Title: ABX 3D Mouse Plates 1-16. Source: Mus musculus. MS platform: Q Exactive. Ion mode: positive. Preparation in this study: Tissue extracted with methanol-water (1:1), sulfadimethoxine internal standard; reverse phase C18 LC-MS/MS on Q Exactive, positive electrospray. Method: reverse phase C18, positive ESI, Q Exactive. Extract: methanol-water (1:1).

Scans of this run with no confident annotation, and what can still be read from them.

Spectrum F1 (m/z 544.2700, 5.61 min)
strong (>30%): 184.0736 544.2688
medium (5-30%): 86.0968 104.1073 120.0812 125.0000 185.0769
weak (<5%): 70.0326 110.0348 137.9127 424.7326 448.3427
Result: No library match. Formula: undetermined. Low-mass fragments fit 120.0812 C8H10N+, 104.1073 C5H14NO+, 86.0968 C5H12N+. Commonly read as 104.1073 (choline), though other structures fit.

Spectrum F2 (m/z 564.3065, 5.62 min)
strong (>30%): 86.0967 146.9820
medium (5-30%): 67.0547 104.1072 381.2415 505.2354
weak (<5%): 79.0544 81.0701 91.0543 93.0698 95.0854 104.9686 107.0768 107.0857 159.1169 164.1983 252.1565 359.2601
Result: Probably LPC 20:5, C28H48NO7P, as [M+Na]+. This scan alone may not settle the call.
Peaks:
  146.9820: C2H5NaO4P+
  107.0857: C8H11+
  104.1072: C5H14NO+
  86.0967: C5H12N+
  79.0544: C6H7+
  67.0547: C5H7+

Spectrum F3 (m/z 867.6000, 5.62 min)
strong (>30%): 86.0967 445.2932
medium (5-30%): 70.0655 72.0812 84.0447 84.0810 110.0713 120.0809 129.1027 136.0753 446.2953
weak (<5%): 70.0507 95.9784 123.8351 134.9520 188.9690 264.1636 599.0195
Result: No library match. Formula: undetermined. Low-mass fragments fit 120.0809 C8H10N+, 110.0713 C5H8N3+, 86.0967 C5H12N+, 84.0810 C5H10N+, 84.0447 C4H6NO+, 72.0812 C4H10N+, 70.0655 C4H8N+. Commonly read as 120.0809 (phenylalanine immonium), 86.0967 (leucine or isoleucine immonium), 70.0655 (proline immonium), though other structures fit.

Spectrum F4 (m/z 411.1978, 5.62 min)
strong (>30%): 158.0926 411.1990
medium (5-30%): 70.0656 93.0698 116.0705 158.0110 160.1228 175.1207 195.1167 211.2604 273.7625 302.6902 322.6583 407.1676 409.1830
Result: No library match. Formula: undetermined. Low-mass fragments fit 158.0926 C6H12N3O2+, 116.0705 C5H10NO2+, 93.0698 C7H9+, 70.0656 C4H8N+. Commonly read as 70.0656 (proline immonium), though other structures fit.

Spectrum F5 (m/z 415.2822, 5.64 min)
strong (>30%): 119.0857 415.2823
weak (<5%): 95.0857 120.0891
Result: C24H40NaO4+; most likely C24H40O4 as [M+Na]+. No structure assigned.
Peaks:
  415.2823: C24H40NaO4+ precursor
  119.0857: C9H11+
Possible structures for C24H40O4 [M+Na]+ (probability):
  18% Deoxycholic acid, CC(CCC(=O)O)C1CCC2C3CCC4CC(O)CCC4(C)C3CC(O)C12C
  10% CCCCC(C)CC(O)C=CC1C(O)CC2C=C(CCCCC(=O)OC)CC21
  9% Hyodeoxycholic acid, CC(CCC(=O)O)C1CCC2C3CC(O)C4CC(O)CCC4(C)C3CCC12C
  7% ChenoDeoxyCholic acid, CC(CCC(=O)O)C1CCC2C3C(O)CC4CC(O)CCC4(C)C3CCC12C
  6% COC(=O)CCCC=CCC1C(=O)CC(C)C1CCCC(OC)C1(C)CCC1
  50% other

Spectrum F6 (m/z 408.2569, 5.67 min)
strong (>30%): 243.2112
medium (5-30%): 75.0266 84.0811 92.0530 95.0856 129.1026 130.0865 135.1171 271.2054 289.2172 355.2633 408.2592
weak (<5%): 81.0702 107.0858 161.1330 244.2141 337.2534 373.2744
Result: Ion formula probably C23H38NO3S+.
Peaks:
  408.2592: C23H38NO3S+ precursor
  289.2172: C19H29O2+ (loss of C4H9NOS)
  271.2054: C19H27O+ (loss of C4H11NO2S)
  243.2112: C18H27+ (loss of C5H11NO3S)
  161.1330: C12H17+
  135.1171: C10H15+
  130.0865: C6H12NO2+
  95.0856: C7H11+
  92.0530: C3H10NS+
  84.0811: C5H10N+
  75.0266: C3H7S+
Possible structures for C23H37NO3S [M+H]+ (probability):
  11% CSCCNC(=O)C1CC23CCC4C(C)(C(=O)O)CCCC4(C)C2CCC1C3 (in silico)
  89% other

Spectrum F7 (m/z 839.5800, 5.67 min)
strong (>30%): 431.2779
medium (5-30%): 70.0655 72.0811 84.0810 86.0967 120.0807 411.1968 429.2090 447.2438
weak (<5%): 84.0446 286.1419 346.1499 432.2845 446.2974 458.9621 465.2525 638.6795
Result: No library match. Formula: undetermined. Low-mass fragments fit 120.0807 C8H10N+, 86.0967 C5H12N+, 84.0810 C5H10N+, 72.0811 C4H10N+, 70.0655 C4H8N+. Commonly read as 86.0967 (leucine or isoleucine immonium), though other structures fit.

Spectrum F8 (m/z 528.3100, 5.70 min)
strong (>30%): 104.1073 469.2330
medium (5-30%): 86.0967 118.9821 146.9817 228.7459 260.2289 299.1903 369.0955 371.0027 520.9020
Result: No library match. Formula: undetermined. Low-mass fragments fit 104.1073 C5H14NO+, 86.0967 C5H12N+. Commonly read as 104.1073 (choline), 86.0967 (leucine or isoleucine immonium), though other structures fit.

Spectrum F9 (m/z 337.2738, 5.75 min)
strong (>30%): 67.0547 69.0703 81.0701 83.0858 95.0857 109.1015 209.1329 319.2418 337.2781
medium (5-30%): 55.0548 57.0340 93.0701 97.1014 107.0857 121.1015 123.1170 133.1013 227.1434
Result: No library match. Formula candidates: C21H37O3+ (84% of fragment height). Under C21H37O3+: fragment formulas: 133.1013 C10H13+, 123.1170 C9H15+, 121.1015 C9H13+, 109.1015 C8H13+, 107.0857 C8H11+, 97.1014 C7H13+, 95.0857 C7H11+, 93.0701 C7H9+, 83.0858 C6H11+, 81.0701 C6H9+, 69.0703 C5H9+, 67.0547 C5H7+, 57.0340 C3H5O+, 55.0548 C4H7+.

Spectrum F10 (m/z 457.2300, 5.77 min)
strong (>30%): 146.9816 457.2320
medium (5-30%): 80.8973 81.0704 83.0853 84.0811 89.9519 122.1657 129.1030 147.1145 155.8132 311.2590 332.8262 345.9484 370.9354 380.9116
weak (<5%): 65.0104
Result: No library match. Formula: undetermined. Low-mass fragments fit 84.0811 C5H10N+, 83.0853 C6H11+, 81.0704 C6H9+. Commonly read as 84.0811 (lysine or pipecolate immonium), though other structures fit.

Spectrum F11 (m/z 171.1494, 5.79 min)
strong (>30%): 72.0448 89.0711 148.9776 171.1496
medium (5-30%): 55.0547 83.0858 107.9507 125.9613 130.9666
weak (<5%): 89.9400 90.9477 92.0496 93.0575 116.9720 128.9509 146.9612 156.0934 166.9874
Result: [M+H]+ of C9H18N2O; a weak lead is 3-Cyclohexyl-1,1-dimethylurea, CN(C)C(=O)NC1CCCCC1 or something close to it.
Peaks:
  171.1496: C9H19N2O+ precursor
  92.0496: C6H6N+ (loss of C3H13NO)
  89.0711: C3H9N2O+ (loss of C6H10)
  83.0858: C6H11+ (loss of C3H8N2O)
  72.0448: C3H6NO+ (loss of C6H13N)
  55.0547: C4H7+ (loss of C5H12N2O)
Possible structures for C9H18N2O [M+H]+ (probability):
  35% 3-Cyclohexyl-1,1-dimethylurea, CN(C)C(=O)NC1CCCCC1
  65% other

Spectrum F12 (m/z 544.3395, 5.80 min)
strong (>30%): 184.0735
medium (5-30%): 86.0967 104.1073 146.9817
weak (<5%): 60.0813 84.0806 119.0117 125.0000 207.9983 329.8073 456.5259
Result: A weak lead: LPC 20:4, C28H50NO7P, [M+H]+.
Peaks:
  184.0735: C5H15NO4P+
  125.0000: C2H6O4P+
  104.1073: C5H14NO+
  86.0967: C5H12N+

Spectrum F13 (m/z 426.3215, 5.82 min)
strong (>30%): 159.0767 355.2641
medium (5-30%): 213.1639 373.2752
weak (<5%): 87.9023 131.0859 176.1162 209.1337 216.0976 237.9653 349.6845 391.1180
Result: Tentatively cholic acid, CC(CCC(=O)O)C1CCC2C3C(O)CC4CC(O)CCC4(C)C3CC(O)C12C (C24H40O5, [M+NH4]+).
Peaks:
  373.2752: C24H37O3+ (loss of 2 H2O + NH3)
  355.2641: C24H35O2+ (loss of H9NO3)
  213.1639: C16H21+
  209.1337: C16H17+
  131.0859: C10H11+
Possible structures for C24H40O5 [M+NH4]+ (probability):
  60% cholic acid, CC(CCC(=O)O)C1CCC2C3C(O)CC4CC(O)CCC4(C)C3CC(O)C12C
  4% avicholic acid, CC(CCC(=O)O)C1C(O)CC2C3C(O)CC4CC(O)CCC4(C)C3CCC21C
  36% other

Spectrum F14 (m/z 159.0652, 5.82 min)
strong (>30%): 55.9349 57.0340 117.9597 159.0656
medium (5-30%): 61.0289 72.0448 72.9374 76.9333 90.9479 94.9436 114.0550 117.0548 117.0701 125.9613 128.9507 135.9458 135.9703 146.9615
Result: C7H11O4+; most likely C7H10O4 as [M+H]+. No structure assigned.

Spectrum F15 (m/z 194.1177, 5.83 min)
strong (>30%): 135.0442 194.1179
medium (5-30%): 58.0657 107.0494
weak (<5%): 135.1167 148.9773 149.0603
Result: Tentatively (4-carboxyphenyl)methyl-trimethylazanium, C[N+](C)(C)Cc1ccc(C(=O)O)cc1 (C11H16NO2, [M]+).
Peaks:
  194.1179: C11H16NO2+ precursor
  135.0442: C8H7O2+ (loss of C3H9N)
  107.0494: C7H7O+ (loss of C4H9NO)
  58.0657: C3H8N+ (loss of C8H8O2)
Possible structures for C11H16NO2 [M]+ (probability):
  58% (4-carboxyphenyl)methyl-trimethylazanium, C[N+](C)(C)Cc1ccc(C(=O)O)cc1
  6% (3-carboxyphenyl)methyl-trimethylazanium, C[N+](C)(C)Cc1cccc(C(=O)O)c1
  36% other

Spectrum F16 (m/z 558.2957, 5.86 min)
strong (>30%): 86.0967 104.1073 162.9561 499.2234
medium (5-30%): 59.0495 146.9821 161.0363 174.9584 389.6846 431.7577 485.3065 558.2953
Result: C26H50KNO7P+; most likely C26H50NO7P as [M+K]+. No structure assigned.
Peaks:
  558.2953: C26H50KNO7P+ precursor
  499.2234: C23H41KO7P+ (loss of C3H9N)
  162.9561: C2H5KO4P+
  104.1073: C5H14NO+
  86.0967: C5H12N+
  59.0495: C3H7O+

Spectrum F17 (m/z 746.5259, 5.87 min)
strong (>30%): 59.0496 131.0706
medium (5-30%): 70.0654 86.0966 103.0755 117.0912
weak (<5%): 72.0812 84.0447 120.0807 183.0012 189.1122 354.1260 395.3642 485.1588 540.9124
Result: Ion formula probably C36H76NO14+.
Peaks:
  189.1122: C9H17O4+
  131.0706: C6H11O3+
  117.0912: C6H13O2+
  103.0755: C5H11O2+
  59.0496: C3H7O+

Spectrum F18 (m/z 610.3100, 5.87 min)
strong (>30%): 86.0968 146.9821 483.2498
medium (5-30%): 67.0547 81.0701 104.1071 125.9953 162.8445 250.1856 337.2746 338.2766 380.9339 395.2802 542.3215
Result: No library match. Formula: undetermined. Low-mass fragments fit 104.1071 C5H14NO+, 86.0968 C5H12N+, 81.0701 C6H9+, 67.0547 C5H7+. Commonly read as 104.1071 (choline), 86.0968 (leucine or isoleucine immonium), though other structures fit.

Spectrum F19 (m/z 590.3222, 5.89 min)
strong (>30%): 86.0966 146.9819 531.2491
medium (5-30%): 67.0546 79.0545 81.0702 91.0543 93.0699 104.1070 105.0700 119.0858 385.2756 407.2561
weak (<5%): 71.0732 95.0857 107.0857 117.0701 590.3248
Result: A weak lead: LPC 22:6, C30H50NO7P, [M+Na]+.
Peaks:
  590.3248: C30H50NNaO7P+ precursor
  531.2491: C27H41NaO7P+ (loss of C3H9N)
  385.2756: C25H37O3+
  146.9819: C2H5NaO4P+
  119.0858: C9H11+
  117.0701: C9H9+
  107.0857: C8H11+
  105.0700: C8H9+
  104.1070: C5H14NO+
  95.0857: C7H11+
  93.0699: C7H9+
  91.0543: C7H7+
  86.0966: C5H12N+
  81.0702: C6H9+
  79.0545: C6H7+
  67.0546: C5H7+

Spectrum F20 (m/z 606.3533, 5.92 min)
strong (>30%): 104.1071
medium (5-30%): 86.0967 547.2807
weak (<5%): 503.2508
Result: A weak lead: LPC 23:5, C31H54NO7P, [M+Na]+.
Peaks:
  547.2807: C28H45NaO7P+ (loss of C3H9N)
  104.1071: C5H14NO+
  86.0967: C5H12N+

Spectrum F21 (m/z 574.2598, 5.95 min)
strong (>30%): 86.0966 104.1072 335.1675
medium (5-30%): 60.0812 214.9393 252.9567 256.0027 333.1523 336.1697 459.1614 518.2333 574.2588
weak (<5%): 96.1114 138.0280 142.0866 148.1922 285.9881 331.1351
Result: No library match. Formula: undetermined. Low-mass fragments fit 104.1072 C5H14NO+, 86.0966 C5H12N+, 60.0812 C3H10N+. Commonly read as 104.1072 (choline), 86.0966 (leucine or isoleucine immonium), though other structures fit.

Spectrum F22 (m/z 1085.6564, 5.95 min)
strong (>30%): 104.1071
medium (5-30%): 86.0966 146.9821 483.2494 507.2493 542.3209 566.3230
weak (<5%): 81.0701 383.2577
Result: Ion formula probably C54H100N2NaO14P2+.
Peaks:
  146.9821: C2H5NaO4P+
  104.1071: C5H14NO+
  86.0966: C5H12N+

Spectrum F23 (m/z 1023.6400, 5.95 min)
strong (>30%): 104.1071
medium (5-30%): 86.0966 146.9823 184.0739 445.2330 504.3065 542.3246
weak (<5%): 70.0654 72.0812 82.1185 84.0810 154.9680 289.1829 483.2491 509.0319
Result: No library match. Formula: undetermined. Low-mass fragments fit 104.1071 C5H14NO+, 86.0966 C5H12N+. Commonly read as 104.1071 (choline), though other structures fit.

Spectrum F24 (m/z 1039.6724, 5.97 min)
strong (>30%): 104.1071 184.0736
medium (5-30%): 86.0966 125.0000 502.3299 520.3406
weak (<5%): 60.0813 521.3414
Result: Ion formula probably C52H101N2O14P2+.
Peaks:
  502.3299: C26H49NO6P+
  184.0736: C5H15NO4P+
  125.0000: C2H6O4P+
  104.1071: C5H14NO+
  86.0966: C5H12N+
  60.0813: C3H10N+

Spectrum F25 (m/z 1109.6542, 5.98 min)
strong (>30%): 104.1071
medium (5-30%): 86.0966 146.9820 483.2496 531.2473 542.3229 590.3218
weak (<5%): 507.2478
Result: Ion formula probably C56H100N2NaO14P2+.
Peaks:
  146.9820: C2H5NaO4P+
  104.1071: C5H14NO+
  86.0966: C5H12N+
